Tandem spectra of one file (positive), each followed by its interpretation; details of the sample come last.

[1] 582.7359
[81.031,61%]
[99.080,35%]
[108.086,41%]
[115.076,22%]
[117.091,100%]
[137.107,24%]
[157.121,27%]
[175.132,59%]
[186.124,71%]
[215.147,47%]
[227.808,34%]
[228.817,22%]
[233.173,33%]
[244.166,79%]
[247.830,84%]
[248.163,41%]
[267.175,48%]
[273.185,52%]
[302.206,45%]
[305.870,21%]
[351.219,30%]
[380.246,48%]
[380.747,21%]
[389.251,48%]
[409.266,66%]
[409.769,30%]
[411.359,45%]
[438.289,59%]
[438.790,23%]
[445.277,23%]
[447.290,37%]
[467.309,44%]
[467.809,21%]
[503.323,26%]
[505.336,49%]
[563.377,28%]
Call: Small ions: 137.107 C8H13N2+, 117.091 C6H13O2+. Elutes at 8.8 min.

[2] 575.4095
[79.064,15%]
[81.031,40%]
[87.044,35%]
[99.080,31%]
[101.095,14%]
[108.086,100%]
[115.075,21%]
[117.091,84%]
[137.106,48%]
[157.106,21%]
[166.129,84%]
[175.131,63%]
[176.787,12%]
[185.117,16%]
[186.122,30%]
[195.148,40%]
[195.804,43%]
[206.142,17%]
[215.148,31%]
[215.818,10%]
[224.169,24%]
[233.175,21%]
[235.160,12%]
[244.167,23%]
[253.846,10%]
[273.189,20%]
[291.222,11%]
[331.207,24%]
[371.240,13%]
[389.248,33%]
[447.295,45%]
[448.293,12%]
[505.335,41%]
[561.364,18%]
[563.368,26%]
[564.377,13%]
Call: Small ions: 117.091 C6H13O2+, 115.075 C6H11O2+, 99.080 C6H11O+, 87.044 C4H7O2+. Elutes at 8.8 min.

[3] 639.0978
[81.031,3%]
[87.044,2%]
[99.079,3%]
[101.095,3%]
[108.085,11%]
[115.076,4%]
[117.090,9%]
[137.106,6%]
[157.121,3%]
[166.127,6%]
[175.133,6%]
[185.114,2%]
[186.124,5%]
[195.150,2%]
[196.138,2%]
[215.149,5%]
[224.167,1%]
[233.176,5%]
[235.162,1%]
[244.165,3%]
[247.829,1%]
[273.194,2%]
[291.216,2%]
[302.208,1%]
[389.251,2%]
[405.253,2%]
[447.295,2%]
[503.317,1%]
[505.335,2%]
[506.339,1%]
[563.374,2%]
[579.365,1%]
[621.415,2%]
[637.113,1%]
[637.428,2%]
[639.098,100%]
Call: Small ions: 115.076 C6H11O2+, 87.044 C4H7O2+. Elutes at 8.9 min.

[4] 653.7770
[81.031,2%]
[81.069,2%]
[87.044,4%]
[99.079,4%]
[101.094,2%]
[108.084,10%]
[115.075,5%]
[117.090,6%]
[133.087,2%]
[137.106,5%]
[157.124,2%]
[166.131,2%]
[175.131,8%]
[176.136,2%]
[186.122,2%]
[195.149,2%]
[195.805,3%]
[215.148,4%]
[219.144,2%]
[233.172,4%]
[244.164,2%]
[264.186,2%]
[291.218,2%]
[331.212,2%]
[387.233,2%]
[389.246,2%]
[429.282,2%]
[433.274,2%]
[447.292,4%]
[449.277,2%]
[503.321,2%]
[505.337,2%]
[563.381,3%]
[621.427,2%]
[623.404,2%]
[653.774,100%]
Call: Small ions: 137.106 C8H13N2+, 115.075 C6H11O2+, 87.044 C4H7O2+, 81.069 C6H9+. Elutes at 8.8 min.

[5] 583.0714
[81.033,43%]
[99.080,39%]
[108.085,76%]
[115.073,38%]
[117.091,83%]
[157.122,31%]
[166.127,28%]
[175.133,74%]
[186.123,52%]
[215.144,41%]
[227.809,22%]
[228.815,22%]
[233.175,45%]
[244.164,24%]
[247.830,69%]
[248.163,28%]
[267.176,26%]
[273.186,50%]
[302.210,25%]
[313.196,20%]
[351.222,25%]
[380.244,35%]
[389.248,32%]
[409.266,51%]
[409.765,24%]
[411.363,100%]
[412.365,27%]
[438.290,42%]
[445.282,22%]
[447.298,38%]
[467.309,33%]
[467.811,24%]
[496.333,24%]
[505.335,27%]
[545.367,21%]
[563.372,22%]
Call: Small ions: 117.091 C6H13O2+, 99.080 C6H11O+. Elutes at 8.8 min.

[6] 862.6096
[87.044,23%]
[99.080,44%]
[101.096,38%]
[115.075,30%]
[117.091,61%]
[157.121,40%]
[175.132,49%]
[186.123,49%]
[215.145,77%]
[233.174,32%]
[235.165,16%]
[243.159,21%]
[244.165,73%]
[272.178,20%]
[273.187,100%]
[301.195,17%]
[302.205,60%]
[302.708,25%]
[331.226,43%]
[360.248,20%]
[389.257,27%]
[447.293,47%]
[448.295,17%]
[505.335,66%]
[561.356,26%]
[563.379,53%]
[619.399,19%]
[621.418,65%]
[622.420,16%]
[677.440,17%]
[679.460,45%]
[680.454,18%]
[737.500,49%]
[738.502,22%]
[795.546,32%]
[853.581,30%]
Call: Small ions: 117.091 C6H13O2+, 115.075 C6H11O2+, 101.096 C6H13O+, 87.044 C4H7O2+. Elutes at 8.8 min.

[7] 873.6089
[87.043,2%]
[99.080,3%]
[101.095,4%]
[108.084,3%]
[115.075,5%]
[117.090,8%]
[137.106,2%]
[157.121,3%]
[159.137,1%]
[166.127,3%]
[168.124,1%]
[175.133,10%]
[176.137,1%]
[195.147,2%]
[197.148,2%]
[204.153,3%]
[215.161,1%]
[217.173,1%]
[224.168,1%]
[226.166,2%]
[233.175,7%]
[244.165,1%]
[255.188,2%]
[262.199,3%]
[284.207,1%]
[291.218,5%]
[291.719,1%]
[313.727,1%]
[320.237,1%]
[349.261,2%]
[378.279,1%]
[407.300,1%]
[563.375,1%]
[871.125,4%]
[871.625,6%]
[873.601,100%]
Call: Small ions: 168.124 C7H14N5+, 87.043 C4H7O2+. Elutes at 8.8 min.

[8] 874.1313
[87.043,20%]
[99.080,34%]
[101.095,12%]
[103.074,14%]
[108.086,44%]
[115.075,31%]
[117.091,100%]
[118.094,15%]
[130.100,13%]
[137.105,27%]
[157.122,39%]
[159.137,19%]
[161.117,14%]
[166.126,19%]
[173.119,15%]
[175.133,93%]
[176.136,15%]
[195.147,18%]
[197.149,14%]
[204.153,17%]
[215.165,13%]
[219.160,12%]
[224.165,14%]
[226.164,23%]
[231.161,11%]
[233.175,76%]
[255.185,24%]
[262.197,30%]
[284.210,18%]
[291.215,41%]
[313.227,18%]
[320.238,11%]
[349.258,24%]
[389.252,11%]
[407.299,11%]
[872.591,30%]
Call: Small ions: 161.117 C8H17O3+, 157.122 C9H17O2+, 117.091 C6H13O2+, 115.075 C6H11O2+. Elutes at 8.7 min.

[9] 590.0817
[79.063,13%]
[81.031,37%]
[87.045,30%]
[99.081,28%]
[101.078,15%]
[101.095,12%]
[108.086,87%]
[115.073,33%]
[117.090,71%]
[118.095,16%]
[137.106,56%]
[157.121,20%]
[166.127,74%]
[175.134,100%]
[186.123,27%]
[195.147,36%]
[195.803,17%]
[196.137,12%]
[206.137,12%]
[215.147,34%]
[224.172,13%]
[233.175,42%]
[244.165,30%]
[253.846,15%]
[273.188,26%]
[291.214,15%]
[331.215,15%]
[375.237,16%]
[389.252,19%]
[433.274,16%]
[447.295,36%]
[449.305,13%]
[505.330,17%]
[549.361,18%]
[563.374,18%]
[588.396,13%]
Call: Small ions: 99.081 C6H11O+, 87.045 C4H7O2+. Elutes at 8.8 min.

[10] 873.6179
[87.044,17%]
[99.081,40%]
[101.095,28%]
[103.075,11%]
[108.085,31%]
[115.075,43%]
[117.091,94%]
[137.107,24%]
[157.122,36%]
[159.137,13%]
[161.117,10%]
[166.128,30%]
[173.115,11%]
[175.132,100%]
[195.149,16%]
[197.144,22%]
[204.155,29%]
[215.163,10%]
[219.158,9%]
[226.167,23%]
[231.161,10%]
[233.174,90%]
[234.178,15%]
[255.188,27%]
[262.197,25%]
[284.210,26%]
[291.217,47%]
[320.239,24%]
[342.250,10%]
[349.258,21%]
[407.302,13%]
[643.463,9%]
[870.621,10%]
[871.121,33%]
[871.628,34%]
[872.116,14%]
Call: Small ions: 161.117 C8H17O3+, 137.107 C8H13N2+, 117.091 C6H13O2+, 115.075 C6H11O2+, 103.075 C5H11O2+, 99.081 C6H11O+, 87.044 C4H7O2+. Elutes at 8.8 min.

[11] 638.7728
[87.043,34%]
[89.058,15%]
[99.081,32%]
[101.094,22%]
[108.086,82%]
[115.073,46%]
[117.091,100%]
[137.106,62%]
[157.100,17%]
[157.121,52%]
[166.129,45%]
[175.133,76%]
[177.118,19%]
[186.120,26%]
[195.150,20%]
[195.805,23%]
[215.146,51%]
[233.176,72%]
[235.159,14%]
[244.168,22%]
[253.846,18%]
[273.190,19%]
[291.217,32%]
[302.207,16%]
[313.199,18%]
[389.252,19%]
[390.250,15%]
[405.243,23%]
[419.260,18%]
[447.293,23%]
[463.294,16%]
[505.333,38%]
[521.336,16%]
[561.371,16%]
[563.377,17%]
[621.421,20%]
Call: Small ions: 117.091 C6H13O2+, 99.081 C6H11O+. Elutes at 8.8 min.

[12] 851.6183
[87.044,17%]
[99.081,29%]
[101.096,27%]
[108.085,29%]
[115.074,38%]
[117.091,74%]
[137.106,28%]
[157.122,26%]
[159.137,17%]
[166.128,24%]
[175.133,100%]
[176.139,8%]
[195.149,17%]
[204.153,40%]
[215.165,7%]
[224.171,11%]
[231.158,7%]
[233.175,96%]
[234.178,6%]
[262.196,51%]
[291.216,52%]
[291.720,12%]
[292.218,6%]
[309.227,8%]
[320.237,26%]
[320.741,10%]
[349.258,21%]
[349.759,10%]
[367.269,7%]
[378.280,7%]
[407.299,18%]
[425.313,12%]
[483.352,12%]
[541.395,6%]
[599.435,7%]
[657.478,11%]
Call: Small ions: 117.091 C6H13O2+, 99.081 C6H11O+, 87.044 C4H7O2+. Elutes at 8.8 min.

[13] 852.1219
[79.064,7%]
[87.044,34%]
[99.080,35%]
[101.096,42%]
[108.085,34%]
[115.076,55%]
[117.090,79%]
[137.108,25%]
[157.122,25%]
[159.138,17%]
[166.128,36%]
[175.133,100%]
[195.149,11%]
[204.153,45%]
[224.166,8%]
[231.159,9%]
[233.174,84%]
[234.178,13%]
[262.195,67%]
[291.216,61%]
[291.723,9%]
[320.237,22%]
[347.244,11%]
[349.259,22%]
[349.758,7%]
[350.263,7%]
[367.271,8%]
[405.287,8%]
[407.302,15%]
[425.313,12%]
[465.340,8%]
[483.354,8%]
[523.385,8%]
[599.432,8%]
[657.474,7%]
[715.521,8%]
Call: Small ions: 159.138 C9H19O2+, 157.122 C9H17O2+, 115.076 C6H11O2+, 101.096 C6H13O+, 87.044 C4H7O2+. Elutes at 8.8 min.

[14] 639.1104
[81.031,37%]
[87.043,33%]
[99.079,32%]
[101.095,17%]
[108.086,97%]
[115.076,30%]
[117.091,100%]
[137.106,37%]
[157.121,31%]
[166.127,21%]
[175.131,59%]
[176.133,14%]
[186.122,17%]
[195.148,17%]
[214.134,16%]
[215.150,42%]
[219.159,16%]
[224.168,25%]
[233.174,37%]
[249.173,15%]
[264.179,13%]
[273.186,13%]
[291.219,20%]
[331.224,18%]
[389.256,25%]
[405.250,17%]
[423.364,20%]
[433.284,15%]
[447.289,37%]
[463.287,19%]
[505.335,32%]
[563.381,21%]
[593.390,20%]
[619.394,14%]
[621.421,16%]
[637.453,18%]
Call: Small ions: 117.091 C6H13O2+, 115.076 C6H11O2+, 87.043 C4H7O2+. Elutes at 8.8 min.

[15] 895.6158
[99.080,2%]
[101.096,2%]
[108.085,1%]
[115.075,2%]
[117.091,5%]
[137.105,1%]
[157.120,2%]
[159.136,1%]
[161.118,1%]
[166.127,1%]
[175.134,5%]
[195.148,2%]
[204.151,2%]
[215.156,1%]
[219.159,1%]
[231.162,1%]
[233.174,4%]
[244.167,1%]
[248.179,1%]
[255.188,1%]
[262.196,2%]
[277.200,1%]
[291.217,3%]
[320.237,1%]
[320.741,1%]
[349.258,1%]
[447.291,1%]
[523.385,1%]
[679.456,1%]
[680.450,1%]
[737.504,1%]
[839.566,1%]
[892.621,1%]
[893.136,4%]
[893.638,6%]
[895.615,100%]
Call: Small ions: 161.118 C8H17O3+, 117.091 C6H13O2+. Elutes at 8.7 min.

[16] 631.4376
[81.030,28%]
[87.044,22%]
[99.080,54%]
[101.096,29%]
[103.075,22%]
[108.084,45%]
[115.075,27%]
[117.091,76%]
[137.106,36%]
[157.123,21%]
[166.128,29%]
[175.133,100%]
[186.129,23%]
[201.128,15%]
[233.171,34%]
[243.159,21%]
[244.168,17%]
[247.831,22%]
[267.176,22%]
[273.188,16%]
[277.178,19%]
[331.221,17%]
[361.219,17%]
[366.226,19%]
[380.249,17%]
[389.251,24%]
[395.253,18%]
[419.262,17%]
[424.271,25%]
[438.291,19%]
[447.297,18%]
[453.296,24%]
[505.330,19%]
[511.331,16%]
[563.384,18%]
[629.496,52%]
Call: Small ions: 157.123 C9H17O2+, 115.075 C6H11O2+, 101.096 C6H13O+, 99.080 C6H11O+, 87.044 C4H7O2+. Elutes at 8.9 min.
